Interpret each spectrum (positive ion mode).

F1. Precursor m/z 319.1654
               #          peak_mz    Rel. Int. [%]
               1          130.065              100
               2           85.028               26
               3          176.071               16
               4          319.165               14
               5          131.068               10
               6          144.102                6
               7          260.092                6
Tentatively C[N+](C)(C)CC(CC(=O)[O-])OC(=O)Cc1c[nH]c2ccccc12 (C17H22N2O4, [M+H]+). Class: Indoles and derivatives. Estimated probability 0.64. Elutes at 174 s.
Assigned peaks: 85.028 C4H5O2+; 130.065 C9H8N+; 144.102 C7H14NO2+; 176.071 C10H10NO2+; 260.092 C14H14NO4+ loss of C3H9N; 319.165 C17H23N2O4+ (precursor)
Ranked candidates for C17H22N2O4 [M+H]+: C[N+](C)(C)CC(CC(=O)[O-])OC(=O)Cc1c[nH]c2ccccc12 0.64; something else 0.36

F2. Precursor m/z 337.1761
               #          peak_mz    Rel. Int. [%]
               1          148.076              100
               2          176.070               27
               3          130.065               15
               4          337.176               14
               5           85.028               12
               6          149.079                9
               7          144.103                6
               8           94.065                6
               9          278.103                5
Best ion formula, uncertain: C17H25N2O5+. Estimated probability 0.66. Elutes at 176 s.
Assigned peaks: 85.028 C4H5O2+; 94.065 C6H8N+; 130.065 C9H8N+; 148.076 C9H10NO+; 176.070 C10H10NO2+; 278.103 C14H16NO5+ loss of C3H9N; 337.176 C17H25N2O5+ (precursor)
Ranked candidates for C17H24N2O5 [M+H]+: C[N+](C)(C)CC(CC(=O)[O-])OC(=O)CCC(=O)Nc1ccccc1 (in silico) 0.14; something else 0.86

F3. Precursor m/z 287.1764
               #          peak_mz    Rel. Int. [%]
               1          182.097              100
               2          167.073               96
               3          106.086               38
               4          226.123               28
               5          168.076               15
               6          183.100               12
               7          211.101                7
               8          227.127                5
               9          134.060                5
[M+H]+ of C17H22N2O2, probably CC(OCC[N+](C)(C)[O-])(c1ccccc1)c1ccccn1. Estimated probability 0.72. Elutes at 177 s.
Assigned peaks: 106.086 C4H12NO2+ (piece *OCC[N+](C)(C)[O-]); 134.060 C8H8NO+; 167.073 C12H9N+•; 182.097 C13H12N+ (piece *C(C)(c1ccccc1)c1ccccn1); 226.123 C15H16NO+ (piece *CCOC(C)(c1ccccc1)c1ccccn1)
Ranked candidates for C17H22N2O2 [M+H]+: CC(OCC[N+](C)(C)[O-])(c1ccccc1)c1ccccn1 0.72; something else 0.28

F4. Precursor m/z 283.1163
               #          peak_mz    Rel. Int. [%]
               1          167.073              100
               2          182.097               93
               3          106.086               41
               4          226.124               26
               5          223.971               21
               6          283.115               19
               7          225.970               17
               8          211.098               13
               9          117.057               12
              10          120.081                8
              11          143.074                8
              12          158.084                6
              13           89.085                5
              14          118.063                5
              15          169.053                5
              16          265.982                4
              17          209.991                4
Ion formula C12H20NaO6+; adduct and structure open. Another ion of the same compound would help confirm this. Some main peaks are unassigned, so the spectrum may be mixed. Elutes at 178 s.

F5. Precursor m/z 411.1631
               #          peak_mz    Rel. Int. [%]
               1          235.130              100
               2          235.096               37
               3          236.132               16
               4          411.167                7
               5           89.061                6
Best ion formula, uncertain: C18H28NaO9+. Estimated probability 0.81. Elutes at 179 s.
Assigned peaks: 235.096 C13H15O4+; 235.130 C12H20NaO3+; 411.167 C18H28NaO9+ (precursor)

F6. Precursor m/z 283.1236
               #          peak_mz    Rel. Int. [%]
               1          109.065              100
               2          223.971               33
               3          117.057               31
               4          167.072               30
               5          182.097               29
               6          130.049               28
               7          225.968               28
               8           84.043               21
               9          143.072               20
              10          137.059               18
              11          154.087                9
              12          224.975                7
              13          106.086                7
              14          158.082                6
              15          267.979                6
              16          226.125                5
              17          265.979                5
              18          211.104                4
Unassigned. Elutes at 180 s.

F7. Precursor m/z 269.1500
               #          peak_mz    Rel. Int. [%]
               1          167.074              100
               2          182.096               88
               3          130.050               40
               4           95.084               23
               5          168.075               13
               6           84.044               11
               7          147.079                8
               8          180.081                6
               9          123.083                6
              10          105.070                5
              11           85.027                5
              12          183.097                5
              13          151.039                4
Ion C13H21N2O4+, likely [M+H]+ of C13H20N2O4; structure open. Class: Carboxylic acids and derivatives. Estimated probability 0.84. Elutes at 191 s.
Assigned peaks: 84.044 C4H6NO+; 105.070 C8H9+; 130.050 C5H8NO3+; 151.039 C8H7O3+; 167.074 C12H9N+•; 180.081 C13H10N+ loss of H11NO4

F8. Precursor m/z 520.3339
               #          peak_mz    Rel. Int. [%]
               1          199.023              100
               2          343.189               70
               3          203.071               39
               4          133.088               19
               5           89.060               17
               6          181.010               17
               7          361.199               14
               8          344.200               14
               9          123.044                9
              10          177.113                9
[M+NH4]+ of C22H46O12, probably undecaethylene glycol, OCCOCCOCCOCCOCCOCCOCCOCCOCCOCCOCCO. Class: Organooxygen compounds. This scan alone may not settle the call. Estimated probability 0.90. Elutes at 193 s.
Assigned peaks: 89.060 C4H9O2+ (piece *CCOCCO); 123.044 C7H7O2+; 177.113 C8H17O4+ (piece *CCOCCOCCOCCO); 199.023 C8H7O6+; 203.071 C12H11O3+
Ranked candidates for C22H46O12 [M+NH4]+: undecaethylene glycol, OCCOCCOCCOCCOCCOCCOCCOCCOCCOCCOCCO 0.90; something else 0.10

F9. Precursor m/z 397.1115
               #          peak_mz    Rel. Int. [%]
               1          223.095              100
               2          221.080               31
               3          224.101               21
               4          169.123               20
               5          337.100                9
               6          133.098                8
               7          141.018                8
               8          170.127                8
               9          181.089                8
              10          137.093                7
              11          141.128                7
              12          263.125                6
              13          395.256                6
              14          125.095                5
Best ion formula, uncertain: C16H22NaO10+. Estimated probability 0.63. Elutes at 194 s.
Assigned peaks: 125.095 C8H13O+; 137.093 C7H14NaO+; 141.018 C6H5O4+; 141.128 C9H17O+; 169.123 C10H17O2+; 221.080 C12H13O4+; 223.095 C12H15O4+; 263.125 C13H20NaO4+

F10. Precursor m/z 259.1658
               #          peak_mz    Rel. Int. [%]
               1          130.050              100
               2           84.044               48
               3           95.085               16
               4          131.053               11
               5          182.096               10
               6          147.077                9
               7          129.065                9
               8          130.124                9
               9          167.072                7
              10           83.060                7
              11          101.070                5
Tentatively 4-methylhexanoylglutamine, CCC(C)CCC(=O)NC(CCC(N)=O)C(=O)O or a related isomer (C12H22N2O4, [M+H]+). Class: Carboxylic acids and derivatives. Estimated probability 0.52. Elutes at 197 s.
Assigned peaks: 83.060 C4H7N2+; 84.044 C4H6NO+; 95.085 C7H11+; 101.070 C4H9N2O+; 129.065 C5H9N2O2+; 130.050 C5H8NO3+; 147.077 C5H11N2O3+
Ranked candidates for C12H22N2O4 [M+H]+: Gln-C7:0, CCCCCCC(=O)NC(CCC(N)=O)C(=O)O 0.30; 4-methylhexanoylglutamine, CCC(C)CCC(=O)NC(CCC(N)=O)C(=O)O 0.14; CC(C)CCCC(=O)NC(CCC(N)=O)C(=O)O (in silico) 0.04; something else 0.52

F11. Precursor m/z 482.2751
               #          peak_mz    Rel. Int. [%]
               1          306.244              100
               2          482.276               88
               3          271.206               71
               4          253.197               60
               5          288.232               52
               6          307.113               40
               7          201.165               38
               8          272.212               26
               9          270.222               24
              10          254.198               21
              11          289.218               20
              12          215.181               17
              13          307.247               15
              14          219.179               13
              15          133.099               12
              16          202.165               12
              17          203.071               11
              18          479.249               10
Ion formula C25H40NO8+; adduct and structure open. This scan alone may not settle the call. Elutes at 197 s.

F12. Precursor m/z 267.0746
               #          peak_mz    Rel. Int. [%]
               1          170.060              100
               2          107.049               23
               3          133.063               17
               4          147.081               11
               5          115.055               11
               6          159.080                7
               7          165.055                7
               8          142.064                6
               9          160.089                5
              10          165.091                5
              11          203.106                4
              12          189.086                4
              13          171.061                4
Best ion formula, uncertain: C13H12N2NaO3+. Estimated probability 0.78. Elutes at 204 s.
Assigned peaks: 107.049 C7H7O+; 115.055 C9H7+; 142.064 C10H8N+; 147.081 C10H11O+; 159.080 C11H11O+; 165.055 C9H9O3+; 170.060 C11H8NO+ loss of C2H4NNaO2
Ranked candidates for C13H12N2O3 [M+Na]+: 2-[3-(1H-indol-2-yl)prop-2-enoylamino]acetic acid, O=C(O)CNC(=O)C=Cc1cc2ccccc2[nH]1 0.15; Indolyl-3-acryloylglycine, O=C(O)CNC(=O)C=Cc1c[nH]c2ccccc12 0.05; something else 0.80

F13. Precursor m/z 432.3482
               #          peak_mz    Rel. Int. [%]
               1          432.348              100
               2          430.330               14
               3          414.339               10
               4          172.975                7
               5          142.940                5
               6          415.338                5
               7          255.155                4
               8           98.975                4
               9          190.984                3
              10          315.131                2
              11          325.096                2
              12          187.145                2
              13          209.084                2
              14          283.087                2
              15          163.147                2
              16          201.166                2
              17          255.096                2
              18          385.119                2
Best ion formula, uncertain: C27H46NO3+. Elutes at 209 s.

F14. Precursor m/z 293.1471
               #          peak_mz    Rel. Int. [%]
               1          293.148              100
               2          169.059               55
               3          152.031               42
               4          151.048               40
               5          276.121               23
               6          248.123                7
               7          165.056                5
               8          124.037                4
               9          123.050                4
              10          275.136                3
Ion formula C13H22N2NaO4+; adduct and structure open. Class: Carboxylic acids and derivatives. Estimated probability 1.00. Elutes at 210 s.
Assigned peaks: 124.037 C4H7NNaO2+; 151.048 C5H8N2NaO2+; 152.031 C5H7NNaO3+; 275.136 C13H20N2NaO3+ loss of H2O; 276.121 C13H19NNaO4+ loss of NH3; 293.148 C13H22N2NaO4+ (precursor)

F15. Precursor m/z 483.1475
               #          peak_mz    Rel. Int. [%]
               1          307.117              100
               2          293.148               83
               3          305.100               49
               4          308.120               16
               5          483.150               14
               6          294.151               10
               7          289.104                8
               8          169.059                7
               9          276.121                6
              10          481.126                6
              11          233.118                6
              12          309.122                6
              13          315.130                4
Best ion formula, uncertain: C20H28NaO12+. Estimated probability 0.70. Elutes at 211 s.
Assigned peaks: 289.104 C14H18NaO5+; 305.100 C14H18NaO6+; 307.117 C16H19O6+; 483.150 C20H28NaO12+ (precursor)

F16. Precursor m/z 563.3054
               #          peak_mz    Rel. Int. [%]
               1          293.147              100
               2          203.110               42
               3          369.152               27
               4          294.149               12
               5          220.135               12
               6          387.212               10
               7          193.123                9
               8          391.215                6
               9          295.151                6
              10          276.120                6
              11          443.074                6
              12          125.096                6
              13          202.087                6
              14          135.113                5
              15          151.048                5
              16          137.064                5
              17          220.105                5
Best ion formula, uncertain: C26H44N4NaO8+. Estimated probability 0.65. Elutes at 212 s.
Assigned peaks: 125.096 C8H13O+; 151.048 C5H8N2NaO2+; 193.123 C12H17O2+; 203.110 C5H16N4NaO3+; 220.105 C9H15N3NaO2+; 276.120 C13H19NNaO4+; 293.147 C13H22N2NaO4+; 369.152 C16H26NaO8+; 391.215 C14H32N4NaO7+

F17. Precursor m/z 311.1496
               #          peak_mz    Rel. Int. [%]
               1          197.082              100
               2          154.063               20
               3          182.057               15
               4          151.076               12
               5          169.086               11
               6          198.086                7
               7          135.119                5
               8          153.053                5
Ion formula C16H23O6+; adduct and structure open. This scan alone may not settle the call. Elutes at 215 s.

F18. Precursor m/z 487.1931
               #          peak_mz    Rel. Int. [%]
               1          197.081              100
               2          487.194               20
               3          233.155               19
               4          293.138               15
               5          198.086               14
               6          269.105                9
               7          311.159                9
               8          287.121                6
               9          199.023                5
Tentatively 16-Glucuronide-estriol, CC12CCC3c4ccc(O)cc4CCC3C1CC(OC1OC(C(=O)O)C(O)C(O)C1O)C2O or a related isomer (C24H32O9, [M+Na]+). Estimated probability 0.57. Elutes at 217 s.
Assigned peaks: 197.081 C10H13O4+; 199.023 C8H7O6+; 293.138 C16H21O5+; 487.194 C24H32NaO9+ (precursor)
Ranked candidates for C24H32O9 [M+Na]+: 16-Glucuronide-estriol, CC12CCC3c4ccc(O)cc4CCC3C1CC(OC1OC(C(=O)O)C(O)C(O)C1O)C2O 0.57; something else 0.43

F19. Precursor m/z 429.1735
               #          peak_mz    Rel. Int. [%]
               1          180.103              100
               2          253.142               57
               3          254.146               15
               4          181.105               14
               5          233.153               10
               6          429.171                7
Ion formula C18H30NaO10+; adduct and structure open. This scan alone may not settle the call. Some main peaks are unassigned, so the spectrum may be mixed. Elutes at 218 s.

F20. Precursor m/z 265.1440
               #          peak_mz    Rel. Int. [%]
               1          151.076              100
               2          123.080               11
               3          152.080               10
Tentatively Gamma-CEHC, Cc1c(O)cc2c(c1C)OC(C)(CCC(=O)O)CC2 (C15H20O4, [M+H]+). Class: Benzopyrans. Estimated probability 0.59. Elutes at 225 s.
Assigned peaks: 123.080 C8H11O+; 151.076 C9H11O2+
Ranked candidates for C15H20O4 [M+H]+: Gamma-CEHC, Cc1c(O)cc2c(c1C)OC(C)(CCC(=O)O)CC2 0.59; Cc1cc2c(c(C)c1O)CC(CC(=O)O)C(C)(C)O2 0.05; Cc1cc2c(c(C)c1O)CCC(C)(CCC(=O)O)O2 0.04; Cc1cc(O)c(C)c2c1OC(C)(CCC(=O)O)CC2 0.03; something else 0.29

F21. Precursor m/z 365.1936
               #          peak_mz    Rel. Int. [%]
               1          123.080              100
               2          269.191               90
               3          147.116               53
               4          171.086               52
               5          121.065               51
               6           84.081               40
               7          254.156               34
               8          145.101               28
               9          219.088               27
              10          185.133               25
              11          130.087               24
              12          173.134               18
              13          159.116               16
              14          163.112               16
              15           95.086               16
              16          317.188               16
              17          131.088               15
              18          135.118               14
Best ion formula, uncertain: C16H33N2O3S2+. Estimated probability 0.58. Elutes at 228 s.
Assigned peaks: 84.081 C5H10N+; 95.086 C7H11+; 121.065 C8H9O+; 123.080 C8H11O+; 130.087 C6H12NO2+; 131.088 C7H15S+; 145.101 C11H13+; 147.116 C11H15+; 159.116 C12H15+; 163.112 C11H15O+; 185.133 C14H17+; 254.156 C14H24NOS+; 317.188 C15H29N2O3S+ loss of CH4S
Ranked candidates for C16H32N2O3S2 [M+H]+: CSCCC(CCCCC(=O)NCCCCC(N)C(=O)O)SC (in silico) 0.12; something else 0.88

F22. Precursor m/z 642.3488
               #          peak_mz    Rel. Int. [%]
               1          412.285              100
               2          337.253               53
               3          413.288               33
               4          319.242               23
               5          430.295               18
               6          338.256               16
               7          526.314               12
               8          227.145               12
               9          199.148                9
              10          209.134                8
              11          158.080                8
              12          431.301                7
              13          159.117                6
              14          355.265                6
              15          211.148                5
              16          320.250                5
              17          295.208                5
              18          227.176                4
Tentatively CC(CCC(=O)NCC(=O)O)C1CCC2C3C(O)CC4CC(OC5OC(C(=O)O)C(O)C(O)C5O)CCC4(C)C3CC(O)C12C or a related isomer (C32H51NO12, [M+H]+). Estimated probability 0.52. Elutes at 229 s.
Assigned peaks: 158.080 C7H12NO3+; 159.117 C12H15+; 199.148 C15H19+; 211.148 C16H19+; 319.242 C24H31+; 337.253 C24H33O+; 412.285 C26H38NO3+; 430.295 C26H40NO4+; 526.314 C31H44NO6+
Ranked candidates for C32H51NO12 [M+H]+: CC(CCC(=O)NCC(=O)O)C1CCC2C3C(O)CC4CC(OC5OC(C(=O)O)C(O)C(O)C5O)CCC4(C)C3CC(O)C12C 0.18; CC(CCC(=O)NCC(=O)O)C1CCC2C3CCC4CC(OC5OC(C(=O)O)C(O)C(O)C5O)CC(O)C4(C)C3CC(O)C12C 0.04; CC(CCC(=O)NCC(=O)O)C1CCC2C3C(O)CC4CC(O)CCC4(C)C3CC(OC3OC(C(=O)O)C(O)C(O)C3O)C12C (in silico) 0.03; something else 0.75

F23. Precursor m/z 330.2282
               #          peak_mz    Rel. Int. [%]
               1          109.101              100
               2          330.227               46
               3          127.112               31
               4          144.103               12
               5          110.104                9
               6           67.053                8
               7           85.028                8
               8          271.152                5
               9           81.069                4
Ion C17H32NO5+, likely [M+H]+ of C17H31NO5; structure open. Estimated probability 0.88. Elutes at 231 s.
Assigned peaks: 67.053 C5H7+; 81.069 C6H9+; 85.028 C4H5O2+; 109.101 C8H13+; 127.112 C8H15O+; 144.103 C7H14NO2+; 330.227 C17H32NO5+ (precursor)

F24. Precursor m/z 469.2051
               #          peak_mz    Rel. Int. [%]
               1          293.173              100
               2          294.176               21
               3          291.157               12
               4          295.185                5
Best ion formula, uncertain: C21H34NaO10+. Estimated probability 0.67. Elutes at 232 s.
Assigned peaks: 291.157 C15H24NaO4+; 293.173 C17H25O4+

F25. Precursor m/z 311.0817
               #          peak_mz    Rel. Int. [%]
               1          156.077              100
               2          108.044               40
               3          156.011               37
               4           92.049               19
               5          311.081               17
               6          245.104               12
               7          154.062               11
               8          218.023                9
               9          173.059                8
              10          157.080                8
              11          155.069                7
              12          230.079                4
[M+H]+ of C12H14N4O4S, probably Sulfadimethoxine, COc1cc(NS(=O)(=O)c2ccc(N)cc2)nc(OC)n1. Class: Benzene and substituted derivatives. Estimated probability 0.79. Elutes at 233 s.
Assigned peaks: 92.049 C6H6N+ (piece *c1ccc(N)cc1); 108.044 C6H6NO+; 154.062 C6H8N3O2+ (piece *Nc1cc(OC)nc(OC)n1); 156.011 C6H6NO2S+ (piece *S(=O)(=O)c1ccc(N)cc1); 156.077 C6H10N3O2+ (piece *Nc1cc(OC)nc(OC)n1); 218.023 C6H8N3O4S+ (piece *S(=O)(=O)Nc1cc(OC)nc(OC)n1); 245.104 C12H13N4O2+ loss of H2O2S; 311.081 C12H15N4O4S+ (precursor)
Ranked candidates for C12H14N4O4S [M+H]+: Sulfadimethoxine, COc1cc(NS(=O)(=O)c2ccc(N)cc2)nc(OC)n1 0.79; sulphamoprine, COc1cc(OC)nc(NS(=O)(=O)c2ccc(N)cc2)n1 0.09; Sulfadoxine, COc1ncnc(NS(=O)(=O)c2ccc(N)cc2)c1OC 0.05; something else 0.07

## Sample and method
Source: Homo sapiens
Acquired on: maXis
Preparation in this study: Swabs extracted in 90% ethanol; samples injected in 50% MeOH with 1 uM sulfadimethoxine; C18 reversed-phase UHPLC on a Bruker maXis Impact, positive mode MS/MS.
Material: urine
Method: C18 RP-UHPLC, positive, Bruker maXis Impact
Clinical group: pregnant
Treatment: after probiotic supplement
Dataset: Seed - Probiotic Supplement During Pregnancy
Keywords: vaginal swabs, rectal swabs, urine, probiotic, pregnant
